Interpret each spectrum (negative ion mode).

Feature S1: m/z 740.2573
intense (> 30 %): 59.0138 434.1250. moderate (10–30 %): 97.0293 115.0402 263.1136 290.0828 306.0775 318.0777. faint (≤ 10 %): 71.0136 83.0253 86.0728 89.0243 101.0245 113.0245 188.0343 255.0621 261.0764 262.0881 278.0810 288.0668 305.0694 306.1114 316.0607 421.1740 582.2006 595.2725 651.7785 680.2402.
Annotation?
Tentative formulas, best first: C37H42NO15-, score 0.46. By mass alone: 115.0402 C5H7O3-, 97.0293 C5H5O2-, 59.0138 C2H3O2-. Energy setting: 27.5.

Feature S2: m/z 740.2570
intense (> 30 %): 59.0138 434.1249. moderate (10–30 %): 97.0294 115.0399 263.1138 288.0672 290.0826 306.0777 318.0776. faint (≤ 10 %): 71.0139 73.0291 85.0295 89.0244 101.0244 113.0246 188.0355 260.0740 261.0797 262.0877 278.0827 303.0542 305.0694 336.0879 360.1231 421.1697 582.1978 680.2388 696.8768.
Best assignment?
Tentative formulas, best first: C37H42NO15-, score 0.50. By mass alone: 115.0399 C5H7O3-, 97.0294 C5H5O2-, 59.0138 C2H3O2-. Energy setting: 27.5.

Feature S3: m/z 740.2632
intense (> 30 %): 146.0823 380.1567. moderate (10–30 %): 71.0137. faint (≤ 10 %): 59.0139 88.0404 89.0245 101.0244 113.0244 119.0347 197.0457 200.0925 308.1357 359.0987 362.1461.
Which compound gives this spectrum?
Tentative formulas, best first: C30H46NO20-, score 0.78. Assuming C30H46NO20-: main product ions: 380.1567 C15H26NO10-, 308.1357 C12H22NO8-, 197.0457 C9H9O5-, 146.0823 C6H12NO3-, 71.0137 C3H3O2-. Energy setting: 27.5.

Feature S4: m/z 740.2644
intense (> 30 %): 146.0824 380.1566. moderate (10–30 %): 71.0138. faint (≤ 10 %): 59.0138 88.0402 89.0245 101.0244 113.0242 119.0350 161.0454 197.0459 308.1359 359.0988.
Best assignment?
Tentative formulas, best first: C30H46NO20-, score 0.48. By mass alone: 146.0824 C6H12NO3-, 71.0138 C3H3O2-. Energy setting: 27.5.

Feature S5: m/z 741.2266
intense (> 30 %): 113.0245 [C5H5O3-] 173.0456 [C7H9O5-] 741.2261 [C33H41O19- precursor]. moderate (10–30 %): 93.0344 [C6H5O-] 191.0562 [C7H11O6-] 193.0502 [C10H9O4-]. faint (≤ 10 %): 59.0140 71.0137 85.0294 111.0088 111.0452 [C6H7O2-] 119.0502 134.0374 135.0452 137.0242 149.0609 155.0350 [C7H7O4-] 163.0402 174.0505 178.0267 179.0355 [C9H7O4-] 247.0989 291.0884 353.0867 [C16H17O9-] 367.1037 [C17H19O9-] 465.1406 542.7008 627.1917 [C28H35O16-].
Annotation?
Best ion formula, uncertain: C33H41O19-. Confidence 0.61. Energy setting: 27.5.

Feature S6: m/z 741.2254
intense (> 30 %): 113.0244 [C5H5O3-] 191.0563 [C7H11O6-] 741.2260 [C33H41O19- precursor]. faint (≤ 10 %): 59.0137 62.0686 85.0295 87.0085 93.0344 [C6H5O-] 134.0373 155.0343 173.0453 [C7H9O5-] 193.0511 [C10H9O4-] 219.0646 254.2288 627.1891.
Best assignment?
Best ion formula, uncertain: C33H41O19-. Confidence 0.75. Energy setting: 27.5.

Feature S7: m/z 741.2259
intense (> 30 %): 113.0245 [C5H5O3-] 191.0564 [C7H11O6-] 741.2260 [C33H41O19- precursor]. moderate (10–30 %): 193.0505 [C10H9O4-]. faint (≤ 10 %): 85.0294 [C4H5O2-] 87.0086 93.0346 [C6H5O-] 111.0450 124.0404 134.0376 173.0453 [C7H9O5-] 175.0392 178.0285 210.0761 291.0870 367.1010 627.1934 [C28H35O16-].
Best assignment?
Best ion formula, uncertain: C33H41O19-. Confidence 0.75. Energy setting: 27.5.

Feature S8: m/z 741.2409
intense (> 30 %): 164.0481 [C9H8O3-•] 205.0508 [C11H9O4-] 221.0817 [C12H13O4-] 223.0613 [C11H11O5-] 265.0714 [C13H13O6-] 267.0663 [C16H11O4-] 295.0842 325.0947 340.0955 [C19H16O6-•] 355.1196 [C20H19O6-] 385.1144 [C17H21O10-] 741.2375 [C37H41O16- precursor]. moderate (10–30 %): 116.9287 179.0710 [C10H11O3-] 190.0273 [C10H6O4-•] 206.0586 [C11H10O4-•] 208.0378 [C10H8O5-•] 250.0473 281.0822 [C17H13O4-] 296.1056 [C18H16O4-•]. faint (≤ 10 %): 59.0138 [C2H3O2-] 71.0137 [C3H3O2-] 89.0246 [C3H5O3-] 105.0196 [C3H5O4-] 113.0246 [C5H5O3-] 117.9285 118.9269 237.0766 [C12H13O5-].
Which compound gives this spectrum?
Best ion formula, uncertain: C37H41O16-. Confidence 0.58. Energy setting: 27.5.

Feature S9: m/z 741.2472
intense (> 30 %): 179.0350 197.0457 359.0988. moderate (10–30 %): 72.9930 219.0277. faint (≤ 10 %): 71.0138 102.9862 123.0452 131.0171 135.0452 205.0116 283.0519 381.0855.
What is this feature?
By mass alone: 123.0452 C7H7O2-, 72.9930 C2HO3-. Energy setting: 27.5.

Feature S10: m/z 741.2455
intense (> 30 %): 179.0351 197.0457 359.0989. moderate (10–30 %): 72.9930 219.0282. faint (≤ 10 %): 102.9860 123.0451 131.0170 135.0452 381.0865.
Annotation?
Tentative formulas, best first: C34H45O16S-, score 0.23. By mass alone: 123.0451 C7H7O2-, 72.9930 C2HO3-. Energy setting: 27.5.

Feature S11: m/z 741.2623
intense (> 30 %): 72.9931 [C2HO3-] 179.0351 [C9H7O4-] 197.0457 [C9H9O5-] 741.2622 [C34H45O18- precursor]. moderate (10–30 %): 123.0452 [C7H7O2-] 135.0452 [C8H7O2-]. faint (≤ 10 %): 59.0137 [C2H3O2-] 71.0138 89.0242 96.9598 101.0243 109.0294 151.0397 [C8H7O3-] 165.0078 183.8997 191.0563 223.0590 226.1489 342.9917 399.1659 512.9775 541.2808.
Which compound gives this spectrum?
Best ion formula, uncertain: C34H45O18-. Confidence 0.73. Energy setting: 27.5.
Chance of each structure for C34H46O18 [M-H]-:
  0.17 Loroglossin, CC(C)CC(O)(C(=O)OCc1ccc(OC2OC(CO)C(O)C(O)C2O)cc1)C(O)C(=O)OCc1ccc(OC2OC(CO)C(O)C(O)C2O)cc1
  0.83 none of these

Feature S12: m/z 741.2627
intense (> 30 %): 59.0138 [C2H3O2-] 71.0138 [C3H3O2-] 101.0244 [C4H5O3-] 681.2411 [C32H41O16- (loss of C2H4O2)]. moderate (10–30 %): 85.0295 [C4H5O2-] 89.0243 [C3H5O3-] 113.0243 [C5H5O3-] 119.0350 [C4H7O4-] 161.0459 [C6H9O5-] 179.0573 [C6H11O6-] 217.0869 [C13H13O3-]. faint (≤ 10 %): 73.0295 [C3H5O2-] 83.0138 87.0083 95.0136 99.0087 125.0243 131.0352 293.1402 379.1371 493.7906 514.8265 519.1883 [C26H31O11-] 651.3220 705.4384.
Best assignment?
Best ion formula, uncertain: C34H45O18-. Confidence 0.81. Energy setting: 27.5.

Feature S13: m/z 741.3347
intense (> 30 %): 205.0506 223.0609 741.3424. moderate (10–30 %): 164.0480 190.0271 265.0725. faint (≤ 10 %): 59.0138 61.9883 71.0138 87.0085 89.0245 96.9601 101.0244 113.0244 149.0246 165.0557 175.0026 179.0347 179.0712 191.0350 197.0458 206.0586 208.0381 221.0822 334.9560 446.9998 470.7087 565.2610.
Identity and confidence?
Tentative formulas, best first: C37H49N4O12-, score 0.08. By mass alone: 89.0245 C3H5O3-, 71.0138 C3H3O2-, 59.0138 C2H3O2-. Energy setting: 27.5.

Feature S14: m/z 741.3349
intense (> 30 %): 217.0870 [C13H13O3-] 379.1402 [C19H23O8-] 383.1866 [C23H27O5-] 384.1942 [C23H28O5-•] 579.2822 [C30H43O11-] 741.3366 [C36H53O16- precursor]. moderate (10–30 %): 341.1389 [C20H21O5-] 343.1916 [C21H27O4-] 385.2024 [C23H29O5-] 415.2142 [C24H31O6-] 416.2216 [C24H32O6-•] 417.2265. faint (≤ 10 %): 59.0137 [C2H3O2-] 71.0138 74.9908 89.0243 101.0243 173.0245 245.0811 263.1150 285.1131 286.1204 340.1674 341.2119 [C22H29O3-] 355.1931 357.2055 399.2166 578.2780.
Annotation?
Ion C36H53O16-, likely [M-H]- of C36H54O16; structure open. Confidence 0.75. Energy setting: 27.5.

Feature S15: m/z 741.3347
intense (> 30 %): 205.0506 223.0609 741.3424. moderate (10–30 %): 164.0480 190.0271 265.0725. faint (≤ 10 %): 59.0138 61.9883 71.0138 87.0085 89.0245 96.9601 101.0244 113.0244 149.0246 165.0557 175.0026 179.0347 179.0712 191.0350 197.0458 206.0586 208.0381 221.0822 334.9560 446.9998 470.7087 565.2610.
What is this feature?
Tentative formulas, best first: C37H49N4O12-, score 0.08. By mass alone: 89.0245 C3H5O3-, 71.0138 C3H3O2-, 59.0138 C2H3O2-. Energy setting: 27.5.

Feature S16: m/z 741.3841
intense (> 30 %): 78.9590 [O3P-] 125.0972 [C8H13O-] 187.0976 [C9H15O4-] 241.0120 [C6H10O8P-] 255.2330 [C16H31O2-] 741.3828 [C34H62O15P- precursor]. moderate (10–30 %): 152.9959 [C3H6O5P-]. faint (≤ 10 %): 61.9882 63.9924 96.9696 [H2O4P-] 97.0655 123.0812 137.0002 143.1071 146.1246 152.8076 169.0872 210.8323 223.0020 [C6H8O7P-] 255.2083 259.0219 295.1922 538.6865 709.2078.
Which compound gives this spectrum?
Likely the lipid PI 25:1;O2 (C34H63O15P, [M-H]-). Confidence 0.89. Energy setting: 27.5.

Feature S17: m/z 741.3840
intense (> 30 %): 125.0971 [C8H13O-] 187.0975 [C9H15O4-] 741.3834 [C34H62O15P- precursor]. moderate (10–30 %): 78.9589 [O3P-] 87.0087 [C3H3O3-] 152.9958 [C3H6O5P-] 241.0117 [C6H10O8P-] 255.2333 [C16H31O2-]. faint (≤ 10 %): 59.0137 71.0138 89.0241 [C3H5O3-] 96.9695 [H2O4P-] 97.0657 [C6H9O-] 101.0245 123.0809 223.0012 [C6H8O7P-] 259.0224 281.2474 282.2518 283.2542 323.0881 350.7142 397.1351 398.1382 399.1396 452.3954 506.4744 681.3963.
What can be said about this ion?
Likely the lipid PI 25:1;O2 (C34H63O15P, [M-H]-). Confidence 0.87. Energy setting: 27.5.

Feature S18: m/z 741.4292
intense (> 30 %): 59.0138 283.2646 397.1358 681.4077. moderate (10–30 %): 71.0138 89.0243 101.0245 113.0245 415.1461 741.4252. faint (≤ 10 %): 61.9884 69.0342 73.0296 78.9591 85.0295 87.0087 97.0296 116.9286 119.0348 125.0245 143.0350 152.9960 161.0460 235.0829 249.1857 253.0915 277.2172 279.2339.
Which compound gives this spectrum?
Tentative formulas, best first: C36H61N4O12-, score 0.14. Neutral losses: C2H4O2 to 681.4077. By mass alone: 113.0245 C5H5O3-, 101.0245 C4H5O3-, 97.0296 C5H5O2-, 89.0243 C3H5O3-, 71.0138 C3H3O2-, 59.0138 C2H3O2-. Often a marker: 89.0243 (lactate); isomers are possible. Energy setting: 27.5.

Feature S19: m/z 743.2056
intense (> 30 %): 134.0374 [C8H6O2-•] 193.0507 [C10H9O4-] 367.1037 [C17H19O9-]. moderate (10–30 %): 113.0244 [C5H5O3-] 191.0563 [C7H11O6-]. faint (≤ 10 %): 93.0345 111.0453 117.0345 137.0245 149.0610 [C9H9O2-] 155.0355 173.0457 [C7H9O5-] 417.1409.
Best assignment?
Best ion formula, uncertain: C32H39O20-. Confidence 0.71. Energy setting: 27.5.

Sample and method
Species named by the depositors: Coptis chinensis
Mass spectrometer: Q Exactive
Project: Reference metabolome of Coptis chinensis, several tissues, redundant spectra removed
